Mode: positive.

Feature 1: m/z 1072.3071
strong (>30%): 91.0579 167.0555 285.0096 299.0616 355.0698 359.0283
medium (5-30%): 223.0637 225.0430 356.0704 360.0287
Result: Reads as siloxane background ion. It comes off at 478 s.

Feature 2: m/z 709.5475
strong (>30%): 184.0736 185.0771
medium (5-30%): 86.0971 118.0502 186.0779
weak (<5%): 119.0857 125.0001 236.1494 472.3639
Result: Fragments with one fitting formula: 118.0502 C4H8NO3+, 86.0971 C5H12N+. Formula candidates: C37H78N2O8P+ (score 0.35, explains 97%). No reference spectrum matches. It comes off at 474 s.

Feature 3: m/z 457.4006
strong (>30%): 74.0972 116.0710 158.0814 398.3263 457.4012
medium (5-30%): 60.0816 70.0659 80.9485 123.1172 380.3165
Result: Fragments with one fitting formula: 116.0710 C5H10NO2+, 74.0972 C4H12N+, 70.0659 C4H8N+, 60.0816 C3H10N+. Possible markers: 70.0659 (proline immonium). Formula candidates: C26H53N2O4+ (score 0.41, explains 80%). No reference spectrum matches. It comes off at 455 s.

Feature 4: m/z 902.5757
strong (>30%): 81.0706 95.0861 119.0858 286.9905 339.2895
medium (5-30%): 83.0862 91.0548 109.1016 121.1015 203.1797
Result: Fragments with one fitting formula: 121.1015 C9H13+, 119.0858 C9H11+, 109.1016 C8H13+, 95.0861 C7H11+, 91.0548 C7H7+, 83.0862 C6H11+, 81.0706 C6H9+. Possible markers: 91.0548 (benzyl or tropylium). No formula scored well. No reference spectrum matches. It comes off at 455 s.

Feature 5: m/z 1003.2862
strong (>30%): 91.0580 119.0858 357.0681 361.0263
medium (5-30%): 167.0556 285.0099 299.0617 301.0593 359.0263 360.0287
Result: Fragments with one fitting formula: 119.0858 C9H11+. No formula scored well. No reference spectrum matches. It comes off at 470 s.

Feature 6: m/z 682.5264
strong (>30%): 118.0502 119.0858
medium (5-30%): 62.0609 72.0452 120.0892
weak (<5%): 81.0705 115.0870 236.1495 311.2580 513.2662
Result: Formula candidates: C39H72NO8+ (score 0.69, explains 82%). Top candidate: [M+H]+ of C39H71NO8. If C39H72NO8+: peaks explained: 119.0858 C9H11+, 118.0502 C4H8NO3+, 72.0452 C3H6NO+, 62.0609 C2H8NO+. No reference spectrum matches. It comes off at 458 s.

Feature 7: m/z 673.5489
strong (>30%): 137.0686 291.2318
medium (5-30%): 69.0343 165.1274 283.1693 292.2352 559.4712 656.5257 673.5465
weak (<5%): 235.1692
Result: Fragments with one fitting formula: 69.0343 C4H5O+. Formula candidates: C36H73N4O7+ (score 0.14, explains 96%). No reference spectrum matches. It comes off at 482 s.

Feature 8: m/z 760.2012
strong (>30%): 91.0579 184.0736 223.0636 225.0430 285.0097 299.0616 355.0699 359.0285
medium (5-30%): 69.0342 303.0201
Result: Reads as siloxane background ion. It comes off at 463 s.

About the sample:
Organism: Mus musculus
Instrument: Q Exactive Plus
Run details: treatment: untreated control; dose: 0; material: cells; strain: Neuro-2a
Dataset: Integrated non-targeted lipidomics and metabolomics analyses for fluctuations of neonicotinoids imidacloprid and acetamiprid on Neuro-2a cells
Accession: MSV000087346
